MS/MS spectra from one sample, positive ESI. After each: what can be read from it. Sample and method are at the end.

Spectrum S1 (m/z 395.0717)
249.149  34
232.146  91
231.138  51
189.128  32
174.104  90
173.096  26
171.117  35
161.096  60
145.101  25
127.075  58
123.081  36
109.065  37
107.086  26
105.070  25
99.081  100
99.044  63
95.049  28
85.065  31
Small ions: 171.117 C13H15+, 145.101 C11H13+, 127.075 C7H11O2+, 109.065 C7H9O+, 107.086 C8H11+, 105.070 C8H9+, 99.081 C6H11O+, 99.044 C5H7O2+, 95.049 C6H7O+, 85.065 C5H9O+. Tentative formulas, best first: C16H20BrN4O3+ (95% of fragment height); C19H20ClO5S+ (95% of fragment height). Retention 7.9 min.

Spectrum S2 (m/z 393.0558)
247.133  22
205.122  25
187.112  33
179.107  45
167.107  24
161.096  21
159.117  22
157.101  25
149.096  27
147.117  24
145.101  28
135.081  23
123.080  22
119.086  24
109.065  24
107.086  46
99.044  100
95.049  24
Small ions: 167.107 C10H15O2+, 159.117 C12H15+, 157.101 C12H13+, 149.096 C10H13O+, 147.117 C11H15+, 145.101 C11H13+, 135.081 C9H11O+, 119.086 C9H11+, 109.065 C7H9O+, 107.086 C8H11+, 99.044 C5H7O2+, 95.049 C6H7O+. Tentative formulas, best first: C16H18BrN4O3+ (96% of fragment height). Retention 8.6 min.

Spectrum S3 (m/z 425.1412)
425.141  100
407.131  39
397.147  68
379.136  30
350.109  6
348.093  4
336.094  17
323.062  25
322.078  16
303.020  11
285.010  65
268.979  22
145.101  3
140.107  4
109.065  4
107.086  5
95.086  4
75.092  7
Precursor loses H2O to 407.131, CO to 397.147, CH2O2 to 379.136. Tentative formulas, best first: C15H25N2O12+ (95% of fragment height); C16H29N2O7S2+ (93% of fragment height). If right, neutral C15H24N2O12, [M+H]+. Under C15H25N2O12+: peaks explained: 407.131 C15H23N2O11+, 397.147 C14H25N2O11+, 379.136 C14H23N2O10+, 350.109 C13H20NO10+, 348.093 C13H18NO10+, 336.094 C12H18NO10+, 323.062 C11H15O11+, 322.078 C11H16NO10+, 285.010 C7H9O12+, 268.979 C6H5O12+, 145.101 C11H13+, 140.107 C8H14NO+, 109.065 C7H9O+, 107.086 C8H11+, 95.086 C7H11+, 75.092 C3H11N2+. Retention 7.6 min.

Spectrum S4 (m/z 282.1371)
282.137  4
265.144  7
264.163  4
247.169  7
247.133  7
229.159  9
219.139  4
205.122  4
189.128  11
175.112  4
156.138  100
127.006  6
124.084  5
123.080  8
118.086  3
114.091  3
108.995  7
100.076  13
Small ions: 156.138 C9H18NO+, 100.076 C5H10NO+. Tentative formulas, best first: C11H24NO5S+ (52% of fragment height). Retention 7.2 min.

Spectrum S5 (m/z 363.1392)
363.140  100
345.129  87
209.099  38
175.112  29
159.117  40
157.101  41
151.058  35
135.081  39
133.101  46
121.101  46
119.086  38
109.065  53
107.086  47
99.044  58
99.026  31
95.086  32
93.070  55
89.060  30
Precursor loses H2O to 345.129. Small ions: 159.117 C12H15+, 157.101 C12H13+, 135.081 C9H11O+, 133.101 C10H13+, 119.086 C9H11+, 109.065 C7H9O+, 107.086 C8H11+, 99.044 C5H7O2+, 95.086 C7H11+, 93.070 C7H9+, 89.060 C4H9O2+. Tentative formulas, best first: C17H28ClO4S+ (100% of fragment height). Retention 6.0 min.

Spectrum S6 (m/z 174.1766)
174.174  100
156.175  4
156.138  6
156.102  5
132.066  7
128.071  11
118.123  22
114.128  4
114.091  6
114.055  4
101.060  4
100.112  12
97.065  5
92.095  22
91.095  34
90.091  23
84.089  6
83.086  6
No annotation. Retention 1.5 min.

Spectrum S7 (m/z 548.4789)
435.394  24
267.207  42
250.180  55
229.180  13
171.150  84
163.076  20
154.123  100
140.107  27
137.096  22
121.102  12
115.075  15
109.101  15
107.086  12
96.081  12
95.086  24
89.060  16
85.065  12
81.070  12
Tentative formulas, best first: C33H62N3O3+ (100% of fragment height). If right, neutral C33H61N3O3, [M+H]+. Under C33H62N3O3+: main product ions: 435.394 C27H51N2O2+, 267.207 C15H27N2O2+, 250.180 C15H24NO2+, 229.180 C13H25O3+, 171.150 C9H19N2O+, 163.076 C10H11O2+, 154.123 C9H16NO+, 140.107 C8H14NO+, 137.096 C9H13O+, 115.075 C6H11O2+, 109.101 C8H13+, 107.086 C8H11+, 96.081 C6H10N+, 95.086 C7H11+, 85.065 C5H9O+, 81.070 C6H9+. Retention 11.3 min.

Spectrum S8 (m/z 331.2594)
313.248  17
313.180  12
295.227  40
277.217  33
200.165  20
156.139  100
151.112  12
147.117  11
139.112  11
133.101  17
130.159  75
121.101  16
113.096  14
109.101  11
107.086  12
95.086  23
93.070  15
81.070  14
C17H35N2O4+; most likely C17H34N2O4 as [M+H]+. No structure assigned. Confidence 0.71. Retention 8.8 min.
Peak formulas, by exact mass: 81.070: C6H9+; 93.070: C7H9+; 95.086: C7H11+; 107.086: C8H11+; 109.101: C8H13+; 113.096: C7H13O+; 130.159: C8H20N+; 133.101: C10H13+; 139.112: C9H15O+; 147.117: C11H15+; 151.112: C10H15O+; 156.139: C9H18NO+; 200.165: C11H22NO2+; 313.248: C17H33N2O3+

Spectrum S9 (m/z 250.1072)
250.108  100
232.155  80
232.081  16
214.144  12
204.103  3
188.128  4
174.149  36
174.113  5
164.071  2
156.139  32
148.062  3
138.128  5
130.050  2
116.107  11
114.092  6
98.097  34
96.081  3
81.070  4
Composition C13H16NO4+; not identified further. A better scan would help confirm this. Retention 0.9 min.

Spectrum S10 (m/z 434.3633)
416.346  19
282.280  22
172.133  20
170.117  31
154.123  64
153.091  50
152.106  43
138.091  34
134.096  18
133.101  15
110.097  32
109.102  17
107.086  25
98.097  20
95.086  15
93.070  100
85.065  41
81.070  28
C27H48NO3+; most likely C27H47NO3 as [M+H]+. No structure assigned. Confidence 0.70. Retention 11.8 min.
Peak formulas, by exact mass: 81.070: C6H9+; 85.065: C5H9O+; 93.070: C7H9+; 95.086: C7H11+; 98.097: C6H12N+; 107.086: C8H11+; 109.102: C8H13+; 110.097: C7H12N+; 133.101: C10H13+; 134.096: C9H12N+; 138.091: C8H12NO+; 152.106: C9H14NO+; 153.091: C9H13O2+; 154.123: C9H16NO+; 170.117: C9H16NO2+; 172.133: C9H18NO2+; 282.280: C18H36NO+

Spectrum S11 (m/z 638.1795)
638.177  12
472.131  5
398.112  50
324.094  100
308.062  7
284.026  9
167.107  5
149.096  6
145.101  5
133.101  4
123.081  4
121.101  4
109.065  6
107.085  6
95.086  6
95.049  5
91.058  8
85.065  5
Small ions: 149.096 C10H13O+, 109.065 C7H9O+, 107.085 C8H11+, 95.086 C7H11+, 85.065 C5H9O+. Retention 10.3 min.

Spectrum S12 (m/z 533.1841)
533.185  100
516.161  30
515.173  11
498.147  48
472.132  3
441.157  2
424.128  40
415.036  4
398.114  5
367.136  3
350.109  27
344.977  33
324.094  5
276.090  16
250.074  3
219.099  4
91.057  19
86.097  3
Precursor loses H2O to 515.173, H2O + NH3 to 498.147. Small ions: 86.097 C5H12N+. Retention 13.1 min.

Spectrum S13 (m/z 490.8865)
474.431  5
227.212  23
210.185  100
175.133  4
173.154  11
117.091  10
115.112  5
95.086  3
Small ions: 173.154 C10H21O2+, 117.091 C6H13O2+. Retention 12.0 min.

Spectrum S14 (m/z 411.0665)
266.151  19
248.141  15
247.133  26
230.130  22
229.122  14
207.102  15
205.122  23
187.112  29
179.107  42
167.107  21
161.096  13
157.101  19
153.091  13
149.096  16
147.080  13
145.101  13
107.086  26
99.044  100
Small ions: 167.107 C10H15O2+, 157.101 C12H13+, 149.096 C10H13O+, 145.101 C11H13+, 107.086 C8H11+, 99.044 C5H7O2+. Tentative formulas, best first: C16H20BrN4O4+ (95% of fragment height); C19H20ClO6S+ (95% of fragment height). Retention 8.6 min.

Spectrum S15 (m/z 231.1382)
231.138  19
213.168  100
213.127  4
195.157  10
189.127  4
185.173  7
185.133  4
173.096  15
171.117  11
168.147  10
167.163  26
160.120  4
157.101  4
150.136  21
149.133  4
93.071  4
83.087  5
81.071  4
Tentative composition C15H19O2+. Much of the strong signal is not assigned to this ion. Retention 6.6 min.

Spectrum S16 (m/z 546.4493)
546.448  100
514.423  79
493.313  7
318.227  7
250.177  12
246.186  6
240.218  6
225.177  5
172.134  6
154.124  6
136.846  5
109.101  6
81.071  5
Precursor loses CH4O to 514.423. Small ions: 172.134 C9H18NO2+, 109.101 C8H13+. Retention 12.4 min.

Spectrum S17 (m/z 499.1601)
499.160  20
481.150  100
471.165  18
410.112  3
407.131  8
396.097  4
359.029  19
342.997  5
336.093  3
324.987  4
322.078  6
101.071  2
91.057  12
Precursor loses H2O to 481.150, CO to 471.165. Retention 8.9 min.

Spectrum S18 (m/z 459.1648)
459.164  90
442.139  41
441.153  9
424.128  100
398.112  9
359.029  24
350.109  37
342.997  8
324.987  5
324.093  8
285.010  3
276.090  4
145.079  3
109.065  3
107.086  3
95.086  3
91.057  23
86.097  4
Precursor loses NH3 to 442.139, H2O + NH3 to 424.128. Tentative formulas, best first: C16H31N2O11S+ (74% of fragment height). Retention 8.0 min.

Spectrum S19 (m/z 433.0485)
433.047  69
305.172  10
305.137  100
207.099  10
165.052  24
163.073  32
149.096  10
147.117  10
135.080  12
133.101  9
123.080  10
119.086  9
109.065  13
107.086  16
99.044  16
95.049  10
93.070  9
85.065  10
Small ions: 149.096 C10H13O+, 147.117 C11H15+, 135.080 C9H11O+, 133.101 C10H13+, 119.086 C9H11+, 109.065 C7H9O+, 107.086 C8H11+, 99.044 C5H7O2+, 95.049 C6H7O+, 93.070 C7H9+, 85.065 C5H9O+. Retention 8.6 min.

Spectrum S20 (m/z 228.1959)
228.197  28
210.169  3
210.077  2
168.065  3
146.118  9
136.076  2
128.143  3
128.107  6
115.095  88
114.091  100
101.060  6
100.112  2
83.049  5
C13H26NO2+; most likely C13H25NO2 as [M+H]+. No structure assigned. Confidence 0.86. Retention 2.5 min.
Peak formulas, by exact mass: 83.049: C5H7O+; 101.060: C5H9O2+; 114.091: C6H12NO+; 128.107: C7H14NO+; 146.118: C7H16NO2+; 228.197: precursor

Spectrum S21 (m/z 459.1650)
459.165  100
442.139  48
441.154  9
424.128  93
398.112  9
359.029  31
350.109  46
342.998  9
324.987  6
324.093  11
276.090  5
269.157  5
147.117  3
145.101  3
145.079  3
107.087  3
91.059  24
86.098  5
Precursor loses NH3 to 442.139, H2O + NH3 to 424.128. Tentative formulas, best first: C16H31N2O11S+ (65% of fragment height). Retention 8.5 min.

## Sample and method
Source given for the study: environmental samples
Mass spectrometer: Q Exactive
Study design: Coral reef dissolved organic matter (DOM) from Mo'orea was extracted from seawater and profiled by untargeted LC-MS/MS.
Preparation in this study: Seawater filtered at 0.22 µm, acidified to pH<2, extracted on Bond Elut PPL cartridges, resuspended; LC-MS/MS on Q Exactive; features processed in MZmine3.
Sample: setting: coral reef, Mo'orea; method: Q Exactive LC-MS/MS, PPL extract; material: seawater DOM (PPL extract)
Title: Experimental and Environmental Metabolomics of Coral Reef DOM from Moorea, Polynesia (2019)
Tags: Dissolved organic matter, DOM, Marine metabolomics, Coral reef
